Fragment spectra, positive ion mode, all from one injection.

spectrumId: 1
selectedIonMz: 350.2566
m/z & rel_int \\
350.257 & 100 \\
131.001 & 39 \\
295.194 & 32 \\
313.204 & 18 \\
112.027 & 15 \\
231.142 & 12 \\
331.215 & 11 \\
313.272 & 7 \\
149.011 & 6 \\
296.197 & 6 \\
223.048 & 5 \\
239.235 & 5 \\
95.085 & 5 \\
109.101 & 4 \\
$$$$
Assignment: Fragments with one fitting formula: 109.101 C8H13+, 95.085 C7H11+. Elutes at 14.7 min.

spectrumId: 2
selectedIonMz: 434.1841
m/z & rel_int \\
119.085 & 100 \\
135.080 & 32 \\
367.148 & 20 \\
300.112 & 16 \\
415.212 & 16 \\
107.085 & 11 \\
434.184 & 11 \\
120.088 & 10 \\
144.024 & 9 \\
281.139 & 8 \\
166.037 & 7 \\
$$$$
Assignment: Fragments with one fitting formula: 119.085 C9H11+, 107.085 C8H11+. Elutes at 10.2 min.

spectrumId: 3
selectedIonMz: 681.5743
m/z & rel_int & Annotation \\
115.086 & 100 & C5H11N2O+ \\
681.578 & 47 & C40H77N2O6+ precursor \\
116.070 & 24 & C5H10NO2+ \\
70.064 & 22 & C4H8N+ \\
352.285 & 15 &  \\
351.300 & 8 & C21H39N2O2+ \\
133.097 & 8 & C5H13N2O2+ \\
369.310 & 5 & C21H41N2O3+ \\
116.088 & 5 &  \\
333.291 & 5 & C21H37N2O+ \\
353.289 & 5 &  \\
159.076 & 4 & C6H11N2O3+ \\
113.070 & 3 &  \\
237.221 & 2 &  \\
$$$$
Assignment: [M+H]+ of C40H76N2O6; a weak lead is CCCCCCCCCCCCCC(CC(=O)NC(CCCN)C(=O)O)OC(=O)CC(O)CCCCCCCC1CC1CCCCCC or something close to it. Likely class: Carboxylic acids and derivatives. Elutes at 15.9 min.
Candidates for C40H76N2O6 [M+H]+, with the chance of each: 0.30 CCCCCCCCCCCCCC(CC(=O)NC(CCCN)C(=O)O)OC(=O)C(O)CCCCCCCCC1CC1CCCCCC; 0.30 CCCCCCCCCCCCCC(CC(=O)NC(CCCN)C(=O)O)OC(=O)CC(O)CCCCCCCC1CC1CCCCCC; 0.40 not listed

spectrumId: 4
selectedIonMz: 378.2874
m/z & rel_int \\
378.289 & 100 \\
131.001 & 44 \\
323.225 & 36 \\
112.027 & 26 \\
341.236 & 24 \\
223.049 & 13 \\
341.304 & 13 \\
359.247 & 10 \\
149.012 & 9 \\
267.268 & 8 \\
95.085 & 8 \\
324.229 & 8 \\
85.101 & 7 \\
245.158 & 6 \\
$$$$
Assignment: Fragments with one fitting formula: 95.085 C7H11+, 85.101 C6H13+. Elutes at 16.3 min.

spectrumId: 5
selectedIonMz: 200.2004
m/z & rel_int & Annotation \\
200.200 & 100 & C12H26NO+ precursor \\
88.075 & 11 & C4H10NO+ \\
102.091 & 4 & C5H12NO+ (C7H14 lost) \\
$$$$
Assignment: [M+H]+ of C12H25NO; a weak lead is Dodecanamide, CCCCCCCCCCCC(N)=O or something close to it. Elutes at 11.0 min.
Candidates for C12H25NO [M+H]+, with the chance of each: 0.60 Dodecanamide, CCCCCCCCCCCC(N)=O; 0.40 not listed

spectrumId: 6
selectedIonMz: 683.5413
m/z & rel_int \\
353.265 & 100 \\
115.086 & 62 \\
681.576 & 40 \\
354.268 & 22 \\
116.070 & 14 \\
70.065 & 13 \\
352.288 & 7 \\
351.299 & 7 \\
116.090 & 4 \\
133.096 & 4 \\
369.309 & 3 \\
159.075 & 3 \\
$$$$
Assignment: Fragments with one fitting formula: 116.070 C5H10NO2+, 115.086 C5H11N2O+, 70.065 C4H8N+. Elutes at 14.5 min.

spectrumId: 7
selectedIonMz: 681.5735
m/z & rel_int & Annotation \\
115.085 & 100 & C5H11N2O+ \\
681.574 & 74 & C40H77N2O6+ precursor \\
70.064 & 20 & C4H8N+ \\
116.069 & 18 & C5H10NO2+ \\
352.282 & 16 & C21H38NO3+ \\
353.266 & 11 & C21H37O4+ \\
351.298 & 9 & C21H39N2O2+ \\
116.087 & 6 &  \\
159.076 & 6 & C6H11N2O3+ \\
369.307 & 6 &  \\
133.096 & 5 & C5H13N2O2+ \\
333.287 & 5 & C21H37N2O+ \\
237.220 & 4 & C16H29O+ \\
$$$$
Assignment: [M+H]+ of C40H76N2O6; a weak lead is CCCCCCCCCCCCCC(CC(=O)NC(CCCN)C(=O)O)OC(=O)CC(O)CCCCCCCC1CC1CCCCCC or something close to it. Likely class: Carboxylic acids and derivatives. Elutes at 14.9 min.
Candidates for C40H76N2O6 [M+H]+, with the chance of each: 0.30 CCCCCCCCCCCCCC(CC(=O)NC(CCCN)C(=O)O)OC(=O)C(O)CCCCCCCCC1CC1CCCCCC; 0.30 CCCCCCCCCCCCCC(CC(=O)NC(CCCN)C(=O)O)OC(=O)CC(O)CCCCCCCC1CC1CCCCCC; 0.40 not listed

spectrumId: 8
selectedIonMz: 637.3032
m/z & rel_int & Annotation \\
637.306 & 100 & C33H51O8P2+ precursor \\
337.023 & 69 &  \\
393.086 & 56 & C15H23O8P2+ \\
581.243 & 34 & C29H43O8P2+ (C4H8 lost) \\
525.180 & 26 & C25H35O8P2+ \\
147.116 & 17 & C11H15+ \\
582.247 & 11 &  \\
469.118 & 11 & C21H27O8P2+ \\
239.046 & 9 &  \\
394.090 & 9 &  \\
338.027 & 8 &  \\
526.183 & 7 &  \\
83.049 & 4 & C5H7O+ \\
295.109 & 4 &  \\
$$$$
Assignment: Tentative composition C33H51O8P2+. Elutes at 15.7 min.
Candidates for C33H50O8P2 [M+H]+, with the chance of each: 0.47 CC(C)(C)c1ccc(OP2(=O)OCC3(CO2)COP(=O)(Oc2ccc(C(C)(C)C)cc2C(C)(C)C)OC3)c(C(C)(C)C)c1; 0.53 not listed

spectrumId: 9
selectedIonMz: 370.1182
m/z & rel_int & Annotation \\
310.096 & 100 & C20H12N3O+ (C2H4O2 lost) \\
370.117 & 56 & C22H16N3O3+ precursor \\
282.102 & 53 & C19H12N3+ (C3H4O3 lost) \\
311.099 & 20 &  \\
283.105 & 12 &  \\
225.065 & 12 & C13H9N2O2+ \\
338.091 & 11 & C21H12N3O2+ (CH4O lost) \\
356.103 & 7 & C21H14N3O3+ (CH2 lost) \\
351.337 & 4 &  \\
70.064 & 4 &  \\
328.107 & 4 &  \\
339.095 & 4 &  \\
255.092 & 3 &  \\
181.074 & 3 &  \\
$$$$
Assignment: [M+H]+ of C22H15N3O3; a weak lead is COC(=O)c1cc2c([nH]c3ccccc32)c(C(=O)c2c[nH]c3ccccc23)n1 or something close to it. Elutes at 11.9 min.
Candidates for C22H15N3O3 [M+H]+, with the chance of each: 0.41 COC(=O)c1cc2c([nH]c3ccccc32)c(C(=O)c2c[nH]c3ccccc23)n1; 0.06 COC(=O)c1cc2c([nH]c3ccccc32)c(=O)c(-c2c[nH]c3ccccc23)n1 (in silico); 0.53 not listed

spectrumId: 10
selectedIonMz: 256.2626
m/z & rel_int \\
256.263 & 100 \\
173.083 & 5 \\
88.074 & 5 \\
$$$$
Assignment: Ion formula C16H34NO+; adduct and structure open. A better scan would help confirm this. Elutes at 14.4 min.

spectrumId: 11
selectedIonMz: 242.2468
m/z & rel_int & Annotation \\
242.246 & 100 & C15H32NO+ precursor \\
120.080 & 9 &  \\
88.075 & 7 & C4H10NO+ \\
102.091 & 5 & C5H12NO+ \\
$$$$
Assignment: C15H32NO+; most likely C15H31NO as [M+H]+. No structure assigned. Elutes at 13.6 min.
Candidates for C15H31NO [M+H]+, with the chance of each: 0.22 N-tridecylacetamide, CCCCCCCCCCCCCNC(C)=O; 0.07 Pentadecanamide, CCCCCCCCCCCCCCC(N)=O; 0.71 not listed

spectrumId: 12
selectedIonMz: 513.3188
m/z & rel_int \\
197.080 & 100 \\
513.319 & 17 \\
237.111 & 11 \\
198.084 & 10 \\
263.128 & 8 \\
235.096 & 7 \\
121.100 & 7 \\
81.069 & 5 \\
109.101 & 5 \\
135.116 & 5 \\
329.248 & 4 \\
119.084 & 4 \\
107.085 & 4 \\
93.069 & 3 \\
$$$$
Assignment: Candidate ion formulas, none certain: C31H45O6+, score 0.89. Assuming C31H45O6+: main product ions: 329.248 C22H33O2+, 263.128 C15H19O4+, 237.111 C13H17O4+, 235.096 C13H15O4+, 197.080 C10H13O4+, 135.116 C10H15+, 121.100 C9H13+, 119.084 C9H11+, 109.101 C8H13+, 107.085 C8H11+, 81.069 C6H9+. Elutes at 14.9 min.

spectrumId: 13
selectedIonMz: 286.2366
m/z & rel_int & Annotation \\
132.102 & 100 & C6H14NO2+ \\
86.096 & 78 & C5H12N+ \\
155.143 & 12 & C10H19O+ \\
133.105 & 7 &  \\
240.232 & 7 & C15H30NO+ (CH2O2 lost) \\
286.240 & 6 & C16H32NO3+ precursor \\
238.253 & 6 &  \\
95.086 & 5 & C7H11+ \\
$$$$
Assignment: [M+H]+ of C16H31NO3; a weak lead is 2-(decanoylamino)hexanoic acid, CCCCCCCCCC(=O)NC(CCCC)C(=O)O or something close to it. Likely class: Carboxylic acids and derivatives. Elutes at 11.2 min.
Candidates for C16H31NO3 [M+H]+, with the chance of each: 0.30 Leu-C10:0, CCCCCCCCCC(=O)NC(CC(C)C)C(=O)O; 0.04 2-(decanoylamino)hexanoic acid, CCCCCCCCCC(=O)NC(CCCC)C(=O)O; 0.03 2-(decanoylamino)-3-methylpentanoic acid, CCCCCCCCCC(=O)NC(C(=O)O)C(C)CC (in silico); 0.63 not listed

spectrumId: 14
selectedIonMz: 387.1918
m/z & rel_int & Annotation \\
175.015 & 100 & C6H8O4P+ \\
331.130 & 55 & C15H24O6P+ (C4H8 lost) \\
387.193 & 38 & C19H32O6P+ precursor \\
119.049 & 15 & C8H7O+ \\
83.049 & 10 & C5H7O+ \\
332.133 & 8 &  \\
275.067 & 6 & C11H16O6P+ \\
176.019 & 6 &  \\
227.046 & 6 & C10H12O4P+ \\
231.077 & 5 & C10H16O4P+ \\
147.116 & 3 &  \\
101.059 & 3 &  \\
71.048 & 3 &  \\
105.069 & 2 &  \\
$$$$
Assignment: Tentative composition C19H32O6P+. Elutes at 9.9 min.
Candidates for C19H31O6P [M+H]+, with the chance of each: 0.18 CC(C)(C)c1ccc(OP2(=O)OCC(CO)(CO)CO2)c(C(C)(C)C)c1 (in silico); 0.82 not listed

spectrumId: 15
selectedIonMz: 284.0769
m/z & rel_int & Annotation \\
284.077 & 100 & C13H18NO2S2+ precursor \\
236.074 & 66 & C12H14NO2S+ (CH4S lost) \\
241.022 & 18 & C10H11NO2S2+• \\
237.077 & 9 &  \\
194.026 & 8 & C9H8NO2S+ (C4H10S lost) \\
192.011 & 7 & C9H6NO2S+ (C4H12S lost) \\
225.999 & 7 & C9H8NO2S2+ (C4H10 lost) \\
242.029 & 7 & C10H12NO2S2+ (C3H6 lost) \\
269.054 & 5 &  \\
227.005 & 5 &  \\
164.016 & 5 & C8H6NOS+ \\
238.071 & 4 & C12H16NS2+ (CH2O2 lost) \\
86.095 & 2 &  \\
195.034 & 2 &  \\
$$$$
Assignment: C13H18NO2S2+; most likely C13H17NO2S2 as [M+H]+. No structure assigned. Elutes at 10.4 min.

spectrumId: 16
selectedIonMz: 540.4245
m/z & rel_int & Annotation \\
540.425 & 100 & C31H58NO6+ precursor \\
283.263 & 91 & C18H35O2+ \\
340.321 & 83 & C21H42NO2+ \\
102.091 & 56 & C5H12NO+ \\
123.117 & 47 & C9H15+ \\
81.069 & 18 & C6H9+ \\
341.325 & 16 &  \\
284.267 & 14 &  \\
84.080 & 9 & C5H10N+ \\
128.106 & 4 & C7H14NO+ \\
124.120 & 4 &  \\
95.085 & 4 & C7H11+ \\
366.336 & 4 & C23H44NO2+ \\
101.022 & 3 &  \\
$$$$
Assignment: C31H58NO6+; most likely C31H57NO6 as [M+H]+. No structure assigned. Likely class: Fatty Acyls. Elutes at 14.0 min.
Candidates for C31H57NO6 [M+H]+, with the chance of each: 0.23 CCCCCCCCCCCCCCCC(=O)OCCN1C(C)(C)CC(OC(=O)CCC(=O)O)CC1(C)C (in silico); 0.77 not listed

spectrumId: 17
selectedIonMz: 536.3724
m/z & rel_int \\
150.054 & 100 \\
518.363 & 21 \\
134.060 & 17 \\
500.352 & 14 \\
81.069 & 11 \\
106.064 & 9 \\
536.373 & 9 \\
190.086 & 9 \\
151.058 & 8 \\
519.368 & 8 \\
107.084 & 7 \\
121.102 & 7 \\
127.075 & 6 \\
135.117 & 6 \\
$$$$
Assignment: Mass differences fit H2O to 518.363, 2 H2O to 500.352. Candidate ion formulas, none certain: C34H50NO4+, score 0.87. Assuming C34H50NO4+: fragments: 518.363 C34H48NO3+, 500.352 C34H46NO2+, 190.086 C11H12NO2+, 150.054 C8H8NO2+, 135.117 C10H15+, 134.060 C8H8NO+, 127.075 C7H11O2+, 121.102 C9H13+, 107.084 C8H11+, 106.064 C7H8N+, 81.069 C6H9+. Elutes at 15.1 min.

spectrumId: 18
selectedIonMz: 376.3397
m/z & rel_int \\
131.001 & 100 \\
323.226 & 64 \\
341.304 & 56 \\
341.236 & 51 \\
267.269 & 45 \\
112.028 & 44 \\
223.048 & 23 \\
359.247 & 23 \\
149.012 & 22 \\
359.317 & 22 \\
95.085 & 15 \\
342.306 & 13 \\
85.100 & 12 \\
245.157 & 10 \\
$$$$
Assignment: Ion formula C21H46NO4+; adduct and structure open. Much of the strong signal is not assigned to this ion. Elutes at 16.3 min.

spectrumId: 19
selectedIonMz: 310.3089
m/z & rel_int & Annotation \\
310.310 & 100 & C20H40NO+ precursor \\
97.101 & 18 & C7H13+ \\
293.284 & 16 & C20H37O+ (NH3 lost) \\
83.085 & 13 & C6H11+ \\
275.275 & 10 &  \\
95.085 & 9 & C7H11+ \\
100.075 & 9 & C5H10NO+ \\
97.064 & 8 & C6H9O+ \\
69.069 & 7 & C5H9+ \\
111.080 & 7 & C7H11O+ \\
81.069 & 7 & C6H9+ \\
135.116 & 7 & C10H15+ \\
114.092 & 7 & C6H12NO+ \\
111.116 & 6 & C8H15+ \\
$$$$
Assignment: C20H40NO+; most likely C20H39NO as [M+H]+. No structure assigned. Elutes at 16.4 min.

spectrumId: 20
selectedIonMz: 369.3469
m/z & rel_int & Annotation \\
369.347 & 100 & C22H45N2O2+ precursor \\
351.337 & 90 & C22H43N2O+ (H2O lost) \\
322.311 & 40 & C21H40NO+ (CH5NO lost) \\
70.065 & 34 & C4H8N+ \\
88.076 & 32 & C4H10NO+ \\
352.338 & 27 &  \\
323.313 & 8 &  \\
83.085 & 7 & C6H11+ \\
95.085 & 5 & C7H11+ \\
84.044 & 5 & C4H6NO+ \\
109.101 & 5 & C8H13+ \\
$$$$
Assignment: C22H45N2O2+; most likely C22H44N2O2 as [M+H]+. No structure assigned. Elutes at 11.8 min.

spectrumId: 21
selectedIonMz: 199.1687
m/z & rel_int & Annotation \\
163.148 & 100 & C12H19+ (2 H2O lost) \\
181.159 & 55 & C12H21O+ (H2O lost) \\
83.085 & 47 & C6H11+ \\
97.101 & 35 & C7H13+ \\
107.085 & 30 & C8H11+ (C4H12O2 lost) \\
197.128 & 28 &  \\
81.069 & 25 & C6H9+ \\
95.085 & 21 & C7H11+ \\
111.080 & 21 & C7H11O+ (C5H12O lost) \\
97.065 & 20 & C6H9O+ \\
121.101 & 19 & C9H13+ (C3H10O2 lost) \\
93.070 & 18 & C7H9+ \\
125.096 & 18 & C8H13O+ (C4H10O lost) \\
164.151 & 13 &  \\
$$$$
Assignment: Likely 5-Dodecanolide, CCCCCCCC1CCCC(=O)O1 (C12H22O2, [M+H]+). Likely class: Lactones. Elutes at 11.6 min.
Candidates for C12H22O2 [M+H]+, with the chance of each: 0.71 5-Dodecanolide, CCCCCCCC1CCCC(=O)O1; 0.05 gamma-Dodecalactone, CCCCCCCCC1CCC(=O)O1; 0.05 7-Hexyloxepan-2-one, CCCCCCC1CCCCC(=O)O1; 0.19 not listed

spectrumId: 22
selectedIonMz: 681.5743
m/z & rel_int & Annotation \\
115.086 & 100 & C5H11N2O+ \\
681.578 & 49 & C40H77N2O6+ precursor \\
116.070 & 19 & C5H10NO2+ \\
70.065 & 15 & C4H8N+ \\
352.285 & 14 & C21H38NO3+ \\
116.089 & 7 &  \\
351.302 & 7 &  \\
133.096 & 6 & C5H13N2O2+ \\
369.313 & 6 & C26H41O+ \\
333.290 & 5 & C21H37N2O+ \\
159.077 & 3 &  \\
353.286 & 3 &  \\
$$$$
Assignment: [M+H]+ of C40H76N2O6; a weak lead is CCCCCCCCCCCCCC(CC(=O)NC(CCCN)C(=O)O)OC(=O)CC(O)CCCCCCCC1CC1CCCCCC or something close to it. Likely class: Carboxylic acids and derivatives. Elutes at 14.4 min.
Candidates for C40H76N2O6 [M+H]+, with the chance of each: 0.30 CCCCCCCCCCCCCC(CC(=O)NC(CCCN)C(=O)O)OC(=O)C(O)CCCCCCCCC1CC1CCCCCC; 0.30 CCCCCCCCCCCCCC(CC(=O)NC(CCCN)C(=O)O)OC(=O)CC(O)CCCCCCCC1CC1CCCCCC; 0.40 not listed

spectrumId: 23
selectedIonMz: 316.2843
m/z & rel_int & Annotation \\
256.263 & 100 & C16H34NO+ (C2H4O2 lost) \\
316.284 & 85 & C18H38NO3+ precursor \\
120.081 & 37 & C8H10N+ \\
166.086 & 21 &  \\
257.266 & 19 &  \\
149.059 & 6 &  \\
$$$$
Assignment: Tentative composition C18H38NO3+. Elutes at 10.6 min.

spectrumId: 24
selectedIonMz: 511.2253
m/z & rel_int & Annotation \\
119.085 & 100 & C9H11+ \\
511.224 & 67 & C29H36O6P+ precursor \\
91.054 & 29 & C7H7+ \\
215.047 & 22 &  \\
393.146 & 14 &  \\
120.089 & 11 &  \\
83.049 & 9 & C5H7O+ \\
175.016 & 8 &  \\
433.173 & 5 & C23H30O6P+ (C6H6 lost) \\
$$$$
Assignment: Tentative composition C29H36O6P+. A better scan would help confirm this. Elutes at 11.6 min.

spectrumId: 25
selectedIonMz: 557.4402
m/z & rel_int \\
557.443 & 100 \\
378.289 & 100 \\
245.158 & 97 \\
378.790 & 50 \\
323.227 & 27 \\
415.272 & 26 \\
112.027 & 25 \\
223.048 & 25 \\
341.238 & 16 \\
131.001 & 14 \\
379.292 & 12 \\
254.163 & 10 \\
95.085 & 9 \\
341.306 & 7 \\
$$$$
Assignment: Fragments with one fitting formula: 95.085 C7H11+. Elutes at 16.3 min.

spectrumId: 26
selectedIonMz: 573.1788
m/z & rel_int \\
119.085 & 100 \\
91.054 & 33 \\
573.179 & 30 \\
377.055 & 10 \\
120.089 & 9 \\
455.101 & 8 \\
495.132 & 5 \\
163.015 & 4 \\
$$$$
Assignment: Fragments with one fitting formula: 119.085 C9H11+, 91.054 C7H7+. Commonly read as 91.054 (benzyl or tropylium), though other structures fit. Elutes at 10.2 min.

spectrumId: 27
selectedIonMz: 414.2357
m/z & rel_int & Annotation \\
414.235 & 100 & C21H33N3NaO4+ precursor \\
119.085 & 46 & C9H11+ \\
396.226 & 17 & C21H31N3NaO3+ (H2O lost) \\
329.170 & 7 & C18H26NaO4+ (C3H7N3 lost) \\
397.227 & 5 &  \\
120.088 & 4 &  \\
135.081 & 4 & C9H11O+ \\
107.086 & 2 & C8H11+ \\
$$$$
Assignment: Tentative composition C21H33N3NaO4+. Another ion of the same compound would help confirm this. Elutes at 10.8 min.

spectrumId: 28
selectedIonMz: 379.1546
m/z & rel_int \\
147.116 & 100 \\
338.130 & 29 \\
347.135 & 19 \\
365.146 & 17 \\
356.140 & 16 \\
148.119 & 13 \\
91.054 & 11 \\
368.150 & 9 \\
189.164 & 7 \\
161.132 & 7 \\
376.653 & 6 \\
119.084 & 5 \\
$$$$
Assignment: Fragments with one fitting formula: 161.132 C12H17+, 147.116 C11H15+, 91.054 C7H7+. Elutes at 15.7 min.

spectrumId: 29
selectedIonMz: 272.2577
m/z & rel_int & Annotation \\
226.252 & 100 & C15H32N+ (CH2O2 lost) \\
272.257 & 34 & C16H34NO2+ precursor \\
227.255 & 16 &  \\
83.085 & 5 & C6H11+ \\
97.101 & 3 &  \\
$$$$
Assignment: [M+H]+ of C16H33NO2; a weak lead is 2-aminohexadecanoic acid, CCCCCCCCCCCCCCC(N)C(=O)O or something close to it. Likely class: Carboxylic acids and derivatives. Elutes at 10.7 min.
Candidates for C16H33NO2 [M+H]+, with the chance of each: 0.53 2-aminohexadecanoic acid, CCCCCCCCCCCCCCC(N)C(=O)O; 0.47 not listed

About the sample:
Sample origin: Burkholderia
Instrument: impact
Sample: time: 48 h; medium: LB; strain: Burkholderia cenocepacia C5424; extract: ethyl acetate
Dataset: Burkholderia trimethoprim LB
Accession: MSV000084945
